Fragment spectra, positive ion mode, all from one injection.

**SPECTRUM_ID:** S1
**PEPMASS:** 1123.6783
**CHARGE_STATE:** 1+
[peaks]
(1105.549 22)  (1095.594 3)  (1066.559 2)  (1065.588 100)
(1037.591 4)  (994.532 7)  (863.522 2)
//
Tentative composition C60H92N8NaO11+. A better scan would help confirm this. Some main peaks are unassigned, so the spectrum may be mixed. tR 45.6 min. CE 35.

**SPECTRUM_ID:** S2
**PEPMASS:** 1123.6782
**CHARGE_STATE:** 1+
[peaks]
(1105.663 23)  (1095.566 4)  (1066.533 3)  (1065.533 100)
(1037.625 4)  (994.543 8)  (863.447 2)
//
Precursor loses H2O to 1105.663. Tentative composition C60H92N8NaO11+. A better scan would help confirm this. Some main peaks are unassigned, so the spectrum may be mixed. tR 45.8 min. CE 35.

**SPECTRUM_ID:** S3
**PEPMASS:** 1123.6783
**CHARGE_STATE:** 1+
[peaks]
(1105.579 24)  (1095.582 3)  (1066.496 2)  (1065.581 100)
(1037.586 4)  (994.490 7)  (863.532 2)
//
Tentative composition C60H92N8NaO11+. A better scan would help confirm this. Some main peaks are unassigned, so the spectrum may be mixed. tR 45.7 min. CE 35.

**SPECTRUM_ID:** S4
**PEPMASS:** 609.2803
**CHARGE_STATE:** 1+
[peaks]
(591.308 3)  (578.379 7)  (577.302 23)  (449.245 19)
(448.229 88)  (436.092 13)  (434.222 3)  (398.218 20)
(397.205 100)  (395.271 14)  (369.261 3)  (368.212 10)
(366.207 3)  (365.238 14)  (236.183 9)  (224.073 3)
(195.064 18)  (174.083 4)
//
Tentatively Reserpine, COC(=O)C1C2CC3c4[nH]c5cc(OC)ccc5c4CCN3CC2CC(OC(=O)c2cc(OC)c(OC)c(OC)c2)C1OC (C33H40N2O9, [M+H]+). tR 45.7 min. CE 35.
Possible structures for C33H40N2O9 [M+H]+ (probability): 0.56 Reserpine, COC(=O)C1C2CC3c4[nH]c5cc(OC)ccc5c4CCN3CC2CC(OC(=O)c2cc(OC)c(OC)c(OC)c2)C1OC; 0.18 Methoserpidine, COC(=O)C1C2CC3c4[nH]c5ccc(OC)cc5c4CCN3CC2CC(OC(=O)c2cc(OC)c(OC)c(OC)c2)C1OC; 0.26 something else

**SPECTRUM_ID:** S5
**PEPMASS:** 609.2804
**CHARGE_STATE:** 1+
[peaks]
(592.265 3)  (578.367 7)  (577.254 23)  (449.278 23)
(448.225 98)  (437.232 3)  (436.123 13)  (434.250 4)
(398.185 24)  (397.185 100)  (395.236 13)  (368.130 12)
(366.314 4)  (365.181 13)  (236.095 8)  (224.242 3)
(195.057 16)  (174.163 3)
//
Precursor loses CH4O to 577.254. Tentatively Reserpine, COC(=O)C1C2CC3c4[nH]c5cc(OC)ccc5c4CCN3CC2CC(OC(=O)c2cc(OC)c(OC)c(OC)c2)C1OC (C33H40N2O9, [M+H]+). A better scan would help confirm this. tR 45.6 min. CE 35.
Possible structures for C33H40N2O9 [M+H]+ (probability): 0.52 Reserpine, COC(=O)C1C2CC3c4[nH]c5cc(OC)ccc5c4CCN3CC2CC(OC(=O)c2cc(OC)c(OC)c(OC)c2)C1OC; 0.14 Methoserpidine, COC(=O)C1C2CC3c4[nH]c5ccc(OC)cc5c4CCN3CC2CC(OC(=O)c2cc(OC)c(OC)c(OC)c2)C1OC; 0.34 something else

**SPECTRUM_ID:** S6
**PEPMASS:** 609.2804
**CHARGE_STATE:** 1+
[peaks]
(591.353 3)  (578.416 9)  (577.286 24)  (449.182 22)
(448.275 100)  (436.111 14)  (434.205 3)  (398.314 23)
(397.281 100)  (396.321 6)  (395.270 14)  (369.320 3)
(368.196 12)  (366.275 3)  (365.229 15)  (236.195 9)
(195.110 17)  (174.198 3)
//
Tentative composition C33H41N2O9+. A better scan would help confirm this. tR 45.7 min. CE 35.

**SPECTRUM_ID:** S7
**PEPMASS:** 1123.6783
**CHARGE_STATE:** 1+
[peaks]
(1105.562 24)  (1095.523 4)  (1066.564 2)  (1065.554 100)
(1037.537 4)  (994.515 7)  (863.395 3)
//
Tentative composition C60H92N8NaO11+. A better scan would help confirm this. Some main peaks are unassigned, so the spectrum may be mixed. tR 45.5 min. CE 35.

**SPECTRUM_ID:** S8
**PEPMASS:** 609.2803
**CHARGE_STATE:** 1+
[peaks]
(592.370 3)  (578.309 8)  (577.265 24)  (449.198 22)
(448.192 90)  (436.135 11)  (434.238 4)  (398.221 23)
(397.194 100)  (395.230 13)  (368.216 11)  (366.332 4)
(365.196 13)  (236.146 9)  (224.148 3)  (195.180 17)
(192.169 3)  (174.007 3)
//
Tentative composition C33H41N2O9+. A better scan would help confirm this. tR 45.6 min. CE 35.
Possible structures for C33H40N2O9 [M+H]+ (probability): 0.07 Reserpine, COC(=O)C1C2CC3c4[nH]c5cc(OC)ccc5c4CCN3CC2CC(OC(=O)c2cc(OC)c(OC)c(OC)c2)C1OC; 0.03 Methoserpidine, COC(=O)C1C2CC3c4[nH]c5ccc(OC)cc5c4CCN3CC2CC(OC(=O)c2cc(OC)c(OC)c(OC)c2)C1OC; 0.90 something else

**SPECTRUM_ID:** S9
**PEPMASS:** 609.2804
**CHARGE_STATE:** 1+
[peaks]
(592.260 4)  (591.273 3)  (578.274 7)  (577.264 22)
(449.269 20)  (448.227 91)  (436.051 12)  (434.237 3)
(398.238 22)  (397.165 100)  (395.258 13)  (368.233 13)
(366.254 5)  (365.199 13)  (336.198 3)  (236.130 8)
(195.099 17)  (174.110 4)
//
Tentatively Reserpine, COC(=O)C1C2CC3c4[nH]c5cc(OC)ccc5c4CCN3CC2CC(OC(=O)c2cc(OC)c(OC)c(OC)c2)C1OC (C33H40N2O9, [M+H]+). A better scan would help confirm this. tR 45.7 min. CE 35.
Possible structures for C33H40N2O9 [M+H]+ (probability): 0.58 Reserpine, COC(=O)C1C2CC3c4[nH]c5cc(OC)ccc5c4CCN3CC2CC(OC(=O)c2cc(OC)c(OC)c(OC)c2)C1OC; 0.10 Methoserpidine, COC(=O)C1C2CC3c4[nH]c5ccc(OC)cc5c4CCN3CC2CC(OC(=O)c2cc(OC)c(OC)c(OC)c2)C1OC; 0.32 something else

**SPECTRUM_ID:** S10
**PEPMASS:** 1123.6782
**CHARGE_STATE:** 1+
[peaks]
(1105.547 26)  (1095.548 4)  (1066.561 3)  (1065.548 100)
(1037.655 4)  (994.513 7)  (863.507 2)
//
Tentative composition C60H92N8NaO11+. A better scan would help confirm this. Some main peaks are unassigned, so the spectrum may be mixed. tR 45.8 min. CE 35.

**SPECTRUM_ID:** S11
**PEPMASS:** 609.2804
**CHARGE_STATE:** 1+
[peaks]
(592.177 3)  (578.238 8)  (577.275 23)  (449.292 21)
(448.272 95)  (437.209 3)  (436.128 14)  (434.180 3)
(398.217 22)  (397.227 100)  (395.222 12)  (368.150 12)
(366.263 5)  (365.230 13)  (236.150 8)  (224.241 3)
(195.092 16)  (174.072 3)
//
Tentatively Reserpine, COC(=O)C1C2CC3c4[nH]c5cc(OC)ccc5c4CCN3CC2CC(OC(=O)c2cc(OC)c(OC)c(OC)c2)C1OC (C33H40N2O9, [M+H]+). A better scan would help confirm this. tR 45.6 min. CE 35.
Possible structures for C33H40N2O9 [M+H]+ (probability): 0.52 Reserpine, COC(=O)C1C2CC3c4[nH]c5cc(OC)ccc5c4CCN3CC2CC(OC(=O)c2cc(OC)c(OC)c(OC)c2)C1OC; 0.14 Methoserpidine, COC(=O)C1C2CC3c4[nH]c5ccc(OC)cc5c4CCN3CC2CC(OC(=O)c2cc(OC)c(OC)c(OC)c2)C1OC; 0.34 something else

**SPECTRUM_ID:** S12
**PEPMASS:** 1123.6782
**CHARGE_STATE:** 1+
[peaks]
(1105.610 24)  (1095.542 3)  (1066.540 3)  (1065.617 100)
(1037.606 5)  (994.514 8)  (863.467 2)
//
C60H92N8NaO11+; most likely C60H92N8O11 as [M+Na]+. No structure assigned. A better scan would help confirm this. tR 45.6 min. CE 35.
Possible structures for C60H92N8O11 [M+Na]+ (probability): 0.26 Aureobasidin A, CCC(C)C1NC(=O)C2CCCN2C(=O)C(Cc2ccccc2)N(C)C(=O)C(Cc2ccccc2)NC(=O)C(C(C)C)N(C)C(=O)C(C(C)CC)OC(=O)C(C(C)(C)O)N(C)C(=O)C(CC(C)C)NC(=O)C(C(C)C)N(C)C1=O; 0.74 something else

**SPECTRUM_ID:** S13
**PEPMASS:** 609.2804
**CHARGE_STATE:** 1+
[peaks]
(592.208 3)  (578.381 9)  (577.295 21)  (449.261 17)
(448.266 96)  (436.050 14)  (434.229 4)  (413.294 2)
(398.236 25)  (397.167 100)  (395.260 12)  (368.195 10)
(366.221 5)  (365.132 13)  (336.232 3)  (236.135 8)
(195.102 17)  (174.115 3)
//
Tentatively Reserpine, COC(=O)C1C2CC3c4[nH]c5cc(OC)ccc5c4CCN3CC2CC(OC(=O)c2cc(OC)c(OC)c(OC)c2)C1OC (C33H40N2O9, [M+H]+). A better scan would help confirm this. tR 45.6 min. CE 35.
Possible structures for C33H40N2O9 [M+H]+ (probability): 0.58 Reserpine, COC(=O)C1C2CC3c4[nH]c5cc(OC)ccc5c4CCN3CC2CC(OC(=O)c2cc(OC)c(OC)c(OC)c2)C1OC; 0.03 Methoserpidine, COC(=O)C1C2CC3c4[nH]c5ccc(OC)cc5c4CCN3CC2CC(OC(=O)c2cc(OC)c(OC)c(OC)c2)C1OC; 0.39 something else

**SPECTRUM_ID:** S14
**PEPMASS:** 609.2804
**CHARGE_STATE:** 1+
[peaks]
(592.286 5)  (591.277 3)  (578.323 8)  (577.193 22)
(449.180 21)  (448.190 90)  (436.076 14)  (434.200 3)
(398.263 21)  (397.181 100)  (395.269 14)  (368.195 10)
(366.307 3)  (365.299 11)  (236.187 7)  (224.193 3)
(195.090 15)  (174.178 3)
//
Tentatively Reserpine, COC(=O)C1C2CC3c4[nH]c5cc(OC)ccc5c4CCN3CC2CC(OC(=O)c2cc(OC)c(OC)c(OC)c2)C1OC (C33H40N2O9, [M+H]+). A better scan would help confirm this. tR 45.8 min. CE 35.
Possible structures for C33H40N2O9 [M+H]+ (probability): 0.57 Reserpine, COC(=O)C1C2CC3c4[nH]c5cc(OC)ccc5c4CCN3CC2CC(OC(=O)c2cc(OC)c(OC)c(OC)c2)C1OC; 0.13 Methoserpidine, COC(=O)C1C2CC3c4[nH]c5ccc(OC)cc5c4CCN3CC2CC(OC(=O)c2cc(OC)c(OC)c(OC)c2)C1OC; 0.30 something else

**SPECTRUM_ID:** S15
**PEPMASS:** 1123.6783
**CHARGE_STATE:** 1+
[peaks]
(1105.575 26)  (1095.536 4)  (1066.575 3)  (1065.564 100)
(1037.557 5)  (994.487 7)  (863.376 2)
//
Tentative composition C60H92N8NaO11+. A better scan would help confirm this. Some main peaks are unassigned, so the spectrum may be mixed. tR 45.8 min. CE 35.

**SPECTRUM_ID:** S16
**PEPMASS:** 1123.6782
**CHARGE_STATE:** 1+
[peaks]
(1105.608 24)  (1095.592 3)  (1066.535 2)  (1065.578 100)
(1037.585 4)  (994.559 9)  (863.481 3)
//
Tentative composition C60H92N8NaO11+. A better scan would help confirm this. Some main peaks are unassigned, so the spectrum may be mixed. tR 45.6 min. CE 35.

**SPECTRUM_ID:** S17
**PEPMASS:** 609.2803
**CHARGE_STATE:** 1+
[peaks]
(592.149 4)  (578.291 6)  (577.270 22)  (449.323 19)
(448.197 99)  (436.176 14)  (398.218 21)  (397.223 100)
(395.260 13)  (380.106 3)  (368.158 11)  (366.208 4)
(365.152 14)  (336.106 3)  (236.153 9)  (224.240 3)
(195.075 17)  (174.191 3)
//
Tentatively Reserpine, COC(=O)C1C2CC3c4[nH]c5cc(OC)ccc5c4CCN3CC2CC(OC(=O)c2cc(OC)c(OC)c(OC)c2)C1OC (C33H40N2O9, [M+H]+). A better scan would help confirm this. tR 45.8 min. CE 35.
Possible structures for C33H40N2O9 [M+H]+ (probability): 0.57 Reserpine, COC(=O)C1C2CC3c4[nH]c5cc(OC)ccc5c4CCN3CC2CC(OC(=O)c2cc(OC)c(OC)c(OC)c2)C1OC; 0.13 Methoserpidine, COC(=O)C1C2CC3c4[nH]c5ccc(OC)cc5c4CCN3CC2CC(OC(=O)c2cc(OC)c(OC)c(OC)c2)C1OC; 0.30 something else

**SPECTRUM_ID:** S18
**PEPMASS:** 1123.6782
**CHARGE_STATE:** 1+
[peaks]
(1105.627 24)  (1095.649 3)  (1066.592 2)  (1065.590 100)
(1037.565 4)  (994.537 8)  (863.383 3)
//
C60H92N8NaO11+; most likely C60H92N8O11 as [M+Na]+. No structure assigned. A better scan would help confirm this. tR 45.7 min. CE 35.
Possible structures for C60H92N8O11 [M+Na]+ (probability): 0.26 Aureobasidin A, CCC(C)C1NC(=O)C2CCCN2C(=O)C(Cc2ccccc2)N(C)C(=O)C(Cc2ccccc2)NC(=O)C(C(C)C)N(C)C(=O)C(C(C)CC)OC(=O)C(C(C)(C)O)N(C)C(=O)C(CC(C)C)NC(=O)C(C(C)C)N(C)C1=O; 0.74 something else

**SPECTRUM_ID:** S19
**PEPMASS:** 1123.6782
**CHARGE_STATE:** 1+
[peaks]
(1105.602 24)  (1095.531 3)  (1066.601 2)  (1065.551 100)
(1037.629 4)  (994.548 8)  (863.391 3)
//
Tentative composition C60H92N8NaO11+. A better scan would help confirm this. Some main peaks are unassigned, so the spectrum may be mixed. tR 45.9 min. CE 35.

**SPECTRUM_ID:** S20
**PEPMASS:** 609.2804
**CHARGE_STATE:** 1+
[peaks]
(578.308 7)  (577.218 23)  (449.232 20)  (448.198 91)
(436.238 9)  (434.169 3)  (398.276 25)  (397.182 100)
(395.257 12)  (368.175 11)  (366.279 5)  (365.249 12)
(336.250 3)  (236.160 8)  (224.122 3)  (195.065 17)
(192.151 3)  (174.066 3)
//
Tentatively Reserpine, COC(=O)C1C2CC3c4[nH]c5cc(OC)ccc5c4CCN3CC2CC(OC(=O)c2cc(OC)c(OC)c(OC)c2)C1OC (C33H40N2O9, [M+H]+). tR 45.8 min. CE 35.
Possible structures for C33H40N2O9 [M+H]+ (probability): 0.62 Reserpine, COC(=O)C1C2CC3c4[nH]c5cc(OC)ccc5c4CCN3CC2CC(OC(=O)c2cc(OC)c(OC)c(OC)c2)C1OC; 0.12 Methoserpidine, COC(=O)C1C2CC3c4[nH]c5ccc(OC)cc5c4CCN3CC2CC(OC(=O)c2cc(OC)c(OC)c(OC)c2)C1OC; 0.26 something else

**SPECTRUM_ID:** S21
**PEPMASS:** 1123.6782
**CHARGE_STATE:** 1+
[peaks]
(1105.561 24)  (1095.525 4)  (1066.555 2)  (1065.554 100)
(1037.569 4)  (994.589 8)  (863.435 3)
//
Tentative composition C60H92N8NaO11+. A better scan would help confirm this. Some main peaks are unassigned, so the spectrum may be mixed. tR 45.6 min. CE 35.

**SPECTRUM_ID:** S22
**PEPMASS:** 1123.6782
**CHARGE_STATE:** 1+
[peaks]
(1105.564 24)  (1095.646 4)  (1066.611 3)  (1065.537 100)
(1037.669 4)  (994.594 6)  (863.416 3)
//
Tentative composition C60H92N8NaO11+. A better scan would help confirm this. Some main peaks are unassigned, so the spectrum may be mixed. tR 45.7 min. CE 35.

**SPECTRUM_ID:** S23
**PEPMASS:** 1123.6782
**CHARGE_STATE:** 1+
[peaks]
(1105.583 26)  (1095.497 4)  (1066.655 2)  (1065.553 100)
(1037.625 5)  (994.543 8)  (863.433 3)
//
Tentative composition C60H92N8NaO11+. A better scan would help confirm this. Some main peaks are unassigned, so the spectrum may be mixed. tR 45.8 min. CE 35.

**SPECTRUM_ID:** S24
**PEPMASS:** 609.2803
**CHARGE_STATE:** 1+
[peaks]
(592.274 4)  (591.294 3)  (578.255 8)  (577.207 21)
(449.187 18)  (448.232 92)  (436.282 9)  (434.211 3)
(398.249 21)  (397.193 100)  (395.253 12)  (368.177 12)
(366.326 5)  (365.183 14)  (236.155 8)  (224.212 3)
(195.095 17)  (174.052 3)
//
Tentatively Reserpine, COC(=O)C1C2CC3c4[nH]c5cc(OC)ccc5c4CCN3CC2CC(OC(=O)c2cc(OC)c(OC)c(OC)c2)C1OC (C33H40N2O9, [M+H]+). A better scan would help confirm this. tR 45.9 min. CE 35.
Possible structures for C33H40N2O9 [M+H]+ (probability): 0.58 Reserpine, COC(=O)C1C2CC3c4[nH]c5cc(OC)ccc5c4CCN3CC2CC(OC(=O)c2cc(OC)c(OC)c(OC)c2)C1OC; 0.10 Methoserpidine, COC(=O)C1C2CC3c4[nH]c5ccc(OC)cc5c4CCN3CC2CC(OC(=O)c2cc(OC)c(OC)c(OC)c2)C1OC; 0.32 something else

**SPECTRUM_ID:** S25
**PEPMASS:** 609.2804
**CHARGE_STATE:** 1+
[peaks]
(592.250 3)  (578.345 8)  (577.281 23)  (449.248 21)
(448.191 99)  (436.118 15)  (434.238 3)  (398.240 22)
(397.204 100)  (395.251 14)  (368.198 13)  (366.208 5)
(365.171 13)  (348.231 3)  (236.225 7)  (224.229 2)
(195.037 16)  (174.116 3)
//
Tentatively Reserpine, COC(=O)C1C2CC3c4[nH]c5cc(OC)ccc5c4CCN3CC2CC(OC(=O)c2cc(OC)c(OC)c(OC)c2)C1OC (C33H40N2O9, [M+H]+). tR 45.7 min. CE 35.
Possible structures for C33H40N2O9 [M+H]+ (probability): 0.62 Reserpine, COC(=O)C1C2CC3c4[nH]c5cc(OC)ccc5c4CCN3CC2CC(OC(=O)c2cc(OC)c(OC)c(OC)c2)C1OC; 0.03 Methoserpidine, COC(=O)C1C2CC3c4[nH]c5ccc(OC)cc5c4CCN3CC2CC(OC(=O)c2cc(OC)c(OC)c(OC)c2)C1OC; 0.35 something else

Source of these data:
Study organism: Cucurbita maxima
MS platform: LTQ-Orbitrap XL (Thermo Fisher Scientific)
Run details: organism: Cucurbita maxima; tissue: fruit; treatment: raw; isolate: KDRI2022_SE67_CM0001
Study: LC-MS analysis of boiled squash
